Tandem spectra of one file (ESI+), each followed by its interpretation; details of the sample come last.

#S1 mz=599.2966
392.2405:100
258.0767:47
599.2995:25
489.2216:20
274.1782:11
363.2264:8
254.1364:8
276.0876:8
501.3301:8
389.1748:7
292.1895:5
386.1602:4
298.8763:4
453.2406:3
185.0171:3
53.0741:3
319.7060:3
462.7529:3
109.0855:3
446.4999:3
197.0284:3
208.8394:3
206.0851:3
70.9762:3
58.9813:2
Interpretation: Best ion formula, uncertain: C27H48N2NaO9S+. Elutes at 1412 s.
Peaks: m/z 254.1364 C11H21NNaO4+; m/z 258.0767 C9H17NNaO4S+; m/z 274.1782 C15H25NNaO2+; m/z 276.0876 C9H19NNaO5S+; m/z 292.1895 C17H26NO3+; m/z 363.2264 C20H31N2O4+; m/z 389.1748 C20H30NaO4S+; m/z 489.2216 C20H38N2NaO8S+; m/z 501.3301 C27H46N2NaO5+ (H2O4S lost); m/z 599.2995 precursor

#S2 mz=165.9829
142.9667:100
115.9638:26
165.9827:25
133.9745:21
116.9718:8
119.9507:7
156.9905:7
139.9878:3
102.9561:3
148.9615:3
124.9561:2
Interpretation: Reads as inorganic or metal-containing ion. Elutes at 1493 s.

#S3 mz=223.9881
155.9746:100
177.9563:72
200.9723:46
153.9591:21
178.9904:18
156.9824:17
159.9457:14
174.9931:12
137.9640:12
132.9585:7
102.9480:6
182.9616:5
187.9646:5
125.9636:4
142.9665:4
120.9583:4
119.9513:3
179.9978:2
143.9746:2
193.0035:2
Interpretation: Reads as inorganic or metal-containing ion. Elutes at 1492 s.

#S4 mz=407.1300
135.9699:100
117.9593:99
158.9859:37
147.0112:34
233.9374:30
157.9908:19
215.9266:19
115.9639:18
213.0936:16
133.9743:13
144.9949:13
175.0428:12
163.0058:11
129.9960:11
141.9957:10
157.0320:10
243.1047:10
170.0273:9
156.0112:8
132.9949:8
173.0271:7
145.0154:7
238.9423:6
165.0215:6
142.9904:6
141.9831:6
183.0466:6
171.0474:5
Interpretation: Candidate ion formulas, none certain: C16H27N2O6S2+ (score 0.12, explains 73%). Elutes at 1468 s.

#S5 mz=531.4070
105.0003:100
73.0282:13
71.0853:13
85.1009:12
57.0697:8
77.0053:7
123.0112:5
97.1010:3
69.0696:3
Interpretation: [M+H]+ of C30H58O5S; probably CCCCCCCCCCCCOC(=O)CCSCCC(=O)OCCCCCCC(O)CCCCC or a near isomer. Likely class: Carboxylic acids and derivatives. Elutes at 1392 s.
Peaks: m/z 57.0697 C4H9+; m/z 71.0853 C5H11+; m/z 73.0282 C3H5O2+; m/z 77.0053 C2H5OS+; m/z 85.1009 C6H13+; m/z 105.0003 C3H5O2S+; m/z 123.0112 C3H7O3S+
Chance of each structure for C30H58O5S [M+H]+: Didodecyl 3,3'-sulphinylbispropionate, CCCCCCCCCCCCOC(=O)CC[S+]([O-])CCC(=O)OCCCCCCCCCCCC, p=0.30; CCCCCCCCCCCCOC(=O)CCSCCC(=O)OCCCCCCC(O)CCCCC, p=0.05; CCCCCCCCCCCCOC(=O)CCSCC(O)C(=O)OCCCCCCCCCCCC, p=0.04; CC(C)CCCCCCCCCOC(=O)CC[S+]([O-])CCC(=O)OCCCCCCCCCC(C)C (in silico), p=0.03; CCCCCCCCCCCCOC(=O)CCSCCC(=O)OCCCCCCCCCCCCO (in silico), p=0.03; something else, p=0.55

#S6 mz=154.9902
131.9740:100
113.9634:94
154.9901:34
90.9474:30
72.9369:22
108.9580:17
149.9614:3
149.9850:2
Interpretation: Reads as inorganic or metal-containing ion. Elutes at 1498 s.

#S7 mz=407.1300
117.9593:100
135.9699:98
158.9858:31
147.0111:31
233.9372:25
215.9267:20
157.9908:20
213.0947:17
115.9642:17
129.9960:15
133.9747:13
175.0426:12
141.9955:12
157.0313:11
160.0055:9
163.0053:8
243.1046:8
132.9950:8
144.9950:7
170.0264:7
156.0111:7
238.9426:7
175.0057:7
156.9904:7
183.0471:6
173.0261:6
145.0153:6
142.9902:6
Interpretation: Candidate ion formulas, none certain: C16H27N2O6S2+ (score 0.12, explains 76%). Elutes at 1459 s.

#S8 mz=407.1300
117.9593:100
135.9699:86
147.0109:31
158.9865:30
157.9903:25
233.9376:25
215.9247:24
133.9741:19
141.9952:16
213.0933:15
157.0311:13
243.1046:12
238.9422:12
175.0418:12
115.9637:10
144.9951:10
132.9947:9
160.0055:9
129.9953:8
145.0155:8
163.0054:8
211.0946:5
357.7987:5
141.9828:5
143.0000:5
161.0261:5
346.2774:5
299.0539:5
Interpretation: Candidate ion formulas, none certain: C16H27N2O6S2+ (score 0.08, explains 74%). Elutes at 1439 s.

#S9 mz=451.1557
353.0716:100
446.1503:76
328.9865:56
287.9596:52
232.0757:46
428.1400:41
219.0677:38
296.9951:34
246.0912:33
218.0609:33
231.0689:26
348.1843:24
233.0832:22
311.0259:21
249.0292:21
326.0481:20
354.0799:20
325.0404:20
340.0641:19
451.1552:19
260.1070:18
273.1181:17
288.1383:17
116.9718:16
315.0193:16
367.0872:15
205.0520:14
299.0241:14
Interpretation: Likely iron adduct ion: FeC17H35N2O6S+. Elutes at 1495 s.

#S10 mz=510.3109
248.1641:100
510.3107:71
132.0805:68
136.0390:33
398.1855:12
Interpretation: [M+H]+ of C33H39N3O2, probably Cyasorb, CCCCCCCCOc1ccc(-c2nc(-c3ccc(C)cc3C)nc(-c3ccc(C)cc3C)n2)c(O)c1. Likely class: Phenol ethers. Elutes at 1476 s.
Peaks: m/z 132.0805 C9H10N+; m/z 136.0390 C7H6NO2+; m/z 248.1641 C15H22NO2+; m/z 398.1855 C25H24N3O2+; m/z 510.3107 precursor
Chance of each structure for C33H39N3O2 [M+H]+: Cyasorb, CCCCCCCCOc1ccc(-c2nc(-c3ccc(C)cc3C)nc(-c3ccc(C)cc3C)n2)c(O)c1, p=0.82; CCCCC(CC)COc1ccc(-c2nc(-c3ccc(C)cc3C)nc(-c3ccc(C)cc3C)n2)c(O)c1, p=0.03; something else, p=0.15

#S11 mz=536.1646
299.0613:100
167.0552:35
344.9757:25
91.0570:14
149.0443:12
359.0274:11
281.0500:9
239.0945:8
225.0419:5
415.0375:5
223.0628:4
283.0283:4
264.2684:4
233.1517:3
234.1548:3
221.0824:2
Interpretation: Reads as siloxane background ion. Elutes at 1449 s.

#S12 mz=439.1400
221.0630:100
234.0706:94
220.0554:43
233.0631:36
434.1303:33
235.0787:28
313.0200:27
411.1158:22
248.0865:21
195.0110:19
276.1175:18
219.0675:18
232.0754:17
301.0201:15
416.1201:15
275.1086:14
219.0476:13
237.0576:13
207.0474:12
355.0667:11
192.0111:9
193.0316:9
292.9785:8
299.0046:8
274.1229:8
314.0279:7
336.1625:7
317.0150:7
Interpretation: Candidate ion formulas, none certain: C21H27O8S+ (score 0.12, explains 73%). Elutes at 1494 s.

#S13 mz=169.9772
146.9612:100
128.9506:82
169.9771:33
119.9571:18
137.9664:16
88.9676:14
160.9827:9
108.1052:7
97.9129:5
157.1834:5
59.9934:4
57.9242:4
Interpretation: Reads as inorganic or metal-containing ion. Elutes at 1496 s.

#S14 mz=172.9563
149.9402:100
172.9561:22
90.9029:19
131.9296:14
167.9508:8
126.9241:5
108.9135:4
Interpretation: Reads as inorganic or metal-containing ion. Elutes at 1497 s.

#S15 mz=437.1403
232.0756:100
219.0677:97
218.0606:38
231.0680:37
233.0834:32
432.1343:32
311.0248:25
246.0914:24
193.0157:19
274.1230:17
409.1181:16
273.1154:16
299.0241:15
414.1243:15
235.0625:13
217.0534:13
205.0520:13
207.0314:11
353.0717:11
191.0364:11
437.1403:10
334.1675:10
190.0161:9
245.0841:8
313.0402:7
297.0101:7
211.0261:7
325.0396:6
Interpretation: Candidate ion formulas, none certain: C20H26ClN4O3S+ (score 0.10, explains 86%). Elutes at 1492 s.

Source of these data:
Source given for the study: environmental samples
Instrument: Q Exactive
Preparation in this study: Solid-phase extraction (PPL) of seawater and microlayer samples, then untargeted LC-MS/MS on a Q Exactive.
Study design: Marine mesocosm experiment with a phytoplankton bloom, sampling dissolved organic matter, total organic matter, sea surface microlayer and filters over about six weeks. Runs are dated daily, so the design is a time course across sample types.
This injection: extract: solid-phase extraction (PPL); setting: seaspray mesocosm; material: sea surface microlayer
Project: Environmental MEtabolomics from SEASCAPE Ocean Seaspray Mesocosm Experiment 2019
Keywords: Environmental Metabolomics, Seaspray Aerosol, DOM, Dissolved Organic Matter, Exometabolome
